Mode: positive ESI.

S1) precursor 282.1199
91.1048 -- 56
94.0298 -- 377 C5H4NO+
110.0263 -- 135
111.0525 -- 183
114.0355 -- 59
114.0846 -- 92
116.1132 -- 131
119.0342 -- 235
123.0746 -- 86
127.0404 -- 95 C6H7O3+
127.1036 -- 126
129.0560 -- 74 C6H9O3+
135.9889 -- 81
136.0589 -- 999
150.0677 -- 108
155.0828 -- 300 C7H11N2O2+
262.1428 -- 81
263.1618 -- 83
ID: Ion C11H16N5O4+, likely [M+H]+ of C11H15N5O4; structure open. A better scan would help confirm this. Elutes at 3.0 min.

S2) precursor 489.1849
97.0691 -- 12
98.0582 -- 22
108.0466 -- 10
125.0686 -- 999
126.0697 -- 62
127.0503 -- 48 C5H7N2O2+
128.0479 -- 16
153.0996 -- 101
154.1052 -- 10
181.1011 -- 451
182.1000 -- 72 C10H16NS+
245.0949 -- 82
246.0974 -- 13
ID: Ion formula probably C20H33N4O6S2+. Elutes at 3.7 min.
Possible structures for C10H16N2O3S [2M+H]+ (probability): Cyclo(L-Pro-OMet), C[S+]([O-])CCC1NC(=O)C2CCCN2C1=O: 30% | not listed: 70%

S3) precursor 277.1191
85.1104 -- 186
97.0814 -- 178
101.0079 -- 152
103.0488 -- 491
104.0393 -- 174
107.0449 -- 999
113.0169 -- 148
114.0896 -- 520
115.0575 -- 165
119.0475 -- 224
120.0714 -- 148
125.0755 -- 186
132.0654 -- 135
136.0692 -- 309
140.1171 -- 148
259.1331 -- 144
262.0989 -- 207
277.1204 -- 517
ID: Ion formula probably C14H17N2O4+. Elutes at 4.1 min.

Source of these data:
The study covers: Salinispora, Pseudomonas stutzeri, Pseudomonas plecoglossicida, Bacillus velezensis
Mass spectrometer: micrOTOF-Q II
Preparation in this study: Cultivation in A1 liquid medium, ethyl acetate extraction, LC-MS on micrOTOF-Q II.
Run details: extract: ethyl acetate; medium: A1 liquid medium; material: culture extract
Title: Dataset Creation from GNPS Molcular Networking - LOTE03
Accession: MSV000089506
